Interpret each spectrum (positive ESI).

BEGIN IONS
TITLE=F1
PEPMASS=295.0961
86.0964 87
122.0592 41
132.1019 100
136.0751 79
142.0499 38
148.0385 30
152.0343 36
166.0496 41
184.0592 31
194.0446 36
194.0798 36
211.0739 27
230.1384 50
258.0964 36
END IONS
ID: By mass alone: 142.0499 C6H8NO3+, 132.1019 C6H14NO2+, 86.0964 C5H12N+. Often a marker: 86.0964 (leucine or isoleucine immonium); isomers are possible. Retention 0.4 min.

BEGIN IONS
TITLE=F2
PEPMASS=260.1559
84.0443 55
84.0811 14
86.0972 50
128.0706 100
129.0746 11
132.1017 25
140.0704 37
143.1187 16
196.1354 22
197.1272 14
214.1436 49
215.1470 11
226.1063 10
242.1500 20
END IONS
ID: By mass alone: 132.1017 C6H14NO2+. Retention 0.6 min.

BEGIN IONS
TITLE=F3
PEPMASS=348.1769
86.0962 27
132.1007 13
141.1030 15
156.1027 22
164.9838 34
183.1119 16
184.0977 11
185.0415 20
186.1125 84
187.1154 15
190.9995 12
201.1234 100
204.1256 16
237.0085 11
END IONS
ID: By mass alone: 86.0962 C5H12N+. Often a marker: 86.0962 (leucine or isoleucine immonium); isomers are possible. Retention 0.7 min.

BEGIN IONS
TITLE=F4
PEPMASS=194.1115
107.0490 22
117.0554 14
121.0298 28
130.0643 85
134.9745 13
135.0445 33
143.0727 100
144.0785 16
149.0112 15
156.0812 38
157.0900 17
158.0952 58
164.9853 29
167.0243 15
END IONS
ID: Unknown. Retention 0.7 min.

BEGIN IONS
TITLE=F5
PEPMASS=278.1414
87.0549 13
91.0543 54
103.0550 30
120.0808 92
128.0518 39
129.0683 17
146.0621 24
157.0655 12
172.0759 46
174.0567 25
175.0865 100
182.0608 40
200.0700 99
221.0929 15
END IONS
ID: By mass alone: 120.0808 C8H10N+, 91.0543 C7H7+. Often a marker: 120.0808 (phenylalanine immonium), 91.0543 (benzyl or tropylium); isomers are possible. Retention 0.8 min.

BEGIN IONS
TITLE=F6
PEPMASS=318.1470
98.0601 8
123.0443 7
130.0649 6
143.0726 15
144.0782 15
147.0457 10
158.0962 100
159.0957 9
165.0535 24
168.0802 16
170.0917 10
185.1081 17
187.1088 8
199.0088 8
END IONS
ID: By mass alone: 170.0917 C7H12N3O2+, 158.0962 C11H12N+, 130.0649 C9H8N+, 123.0443 C7H7O2+, 98.0601 C5H8NO+. Candidate ion formulas, none certain: C14H25NO5P+, score 0.14. Retention 1.2 min.

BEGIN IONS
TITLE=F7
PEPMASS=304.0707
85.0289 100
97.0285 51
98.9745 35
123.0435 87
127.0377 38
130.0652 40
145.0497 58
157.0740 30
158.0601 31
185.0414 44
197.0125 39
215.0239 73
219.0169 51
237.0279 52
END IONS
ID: Likely metal adduct ion. Estimated probability 0.57. Retention 2.2 min.

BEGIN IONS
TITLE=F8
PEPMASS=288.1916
72.0825 31
86.0966 17 C5H12N+
98.9742 5
128.1054 8
129.1018 100 C6H13N2O+ (C7H13NO3 lost)
130.1071 8
143.1214 5
144.0808 7 C10H10N+ (C3H16N2O4 lost)
149.0098 6
158.0969 23 C11H12N+ (C2H14N2O4 lost)
159.0980 12
163.0372 11
167.0209 7
END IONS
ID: Tentative composition C13H26N3O4+. The call may need more than this one scan. Estimated probability 0.76. Retention 2.4 min.

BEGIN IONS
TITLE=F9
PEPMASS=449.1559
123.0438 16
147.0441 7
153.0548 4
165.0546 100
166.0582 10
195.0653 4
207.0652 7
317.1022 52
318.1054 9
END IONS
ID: Candidate ion formulas, none certain: C21H25N2O9+, score 0.53. Top candidate: [M+H]+ of C21H24N2O9. Assuming C21H25N2O9+: main product ions: 317.1022 C17H17O6+, 207.0652 C11H11O4+, 165.0546 C9H9O3+, 153.0548 C8H9O3+, 147.0441 C9H7O2+, 123.0438 C7H7O2+. Retention 2.5 min.

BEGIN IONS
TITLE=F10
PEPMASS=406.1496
123.0443 17 C7H7O2+
147.0441 10 C9H7O2+
153.0536 4 C8H9O3+
165.0546 100 C9H9O3+
166.0580 10
195.0648 4
204.0444 4
207.0650 8 C11H11O4+ (C9H13NO4 lost)
317.1013 35 C17H17O6+ (C3H7NO2 lost)
318.1046 5
END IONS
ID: Tentative composition C20H24NO8+. Estimated probability 0.81. Retention 2.6 min.

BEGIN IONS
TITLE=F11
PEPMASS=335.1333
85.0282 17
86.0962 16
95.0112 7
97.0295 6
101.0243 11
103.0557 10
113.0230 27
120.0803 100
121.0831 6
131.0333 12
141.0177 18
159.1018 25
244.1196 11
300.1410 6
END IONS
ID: Mass differences fit C6H8O6 to 159.1018. By mass alone: 159.1018 C8H15O3+, 120.0803 C8H10N+, 113.0230 C5H5O3+, 86.0962 C5H12N+, 85.0282 C4H5O2+. Often a marker: 120.0803 (phenylalanine immonium), 86.0962 (leucine or isoleucine immonium); isomers are possible. Retention 2.6 min.

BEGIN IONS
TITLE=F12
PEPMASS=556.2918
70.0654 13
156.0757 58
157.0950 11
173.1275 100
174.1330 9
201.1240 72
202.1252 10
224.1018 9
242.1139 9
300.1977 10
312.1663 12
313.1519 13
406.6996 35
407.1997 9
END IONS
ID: By mass alone: 70.0654 C4H8N+. Retention 2.8 min.

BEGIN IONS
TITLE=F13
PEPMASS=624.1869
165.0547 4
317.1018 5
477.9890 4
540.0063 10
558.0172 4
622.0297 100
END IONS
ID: Tentative composition C27H34N3O12S+. Much of the strong signal is not assigned to this ion. Retention 3.0 min.

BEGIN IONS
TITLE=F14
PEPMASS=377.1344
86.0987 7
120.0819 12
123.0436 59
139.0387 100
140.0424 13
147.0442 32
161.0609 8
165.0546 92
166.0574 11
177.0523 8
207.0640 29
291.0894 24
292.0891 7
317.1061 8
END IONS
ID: By mass alone: 139.0387 C7H7O3+, 123.0436 C7H7O2+. Retention 3.0 min.

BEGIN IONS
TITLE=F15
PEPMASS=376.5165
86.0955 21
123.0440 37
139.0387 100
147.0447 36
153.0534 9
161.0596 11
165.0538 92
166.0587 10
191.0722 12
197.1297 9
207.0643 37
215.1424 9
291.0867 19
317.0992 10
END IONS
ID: By mass alone: 139.0387 C7H7O3+, 123.0440 C7H7O2+. Retention 3.1 min.

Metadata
Source given for the study: food metagenome
MS platform: maXis
Method: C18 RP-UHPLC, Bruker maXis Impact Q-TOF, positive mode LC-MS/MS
Extract: ethanol
Material: food and beverage
Data set: Global Foodomics dataset 3500
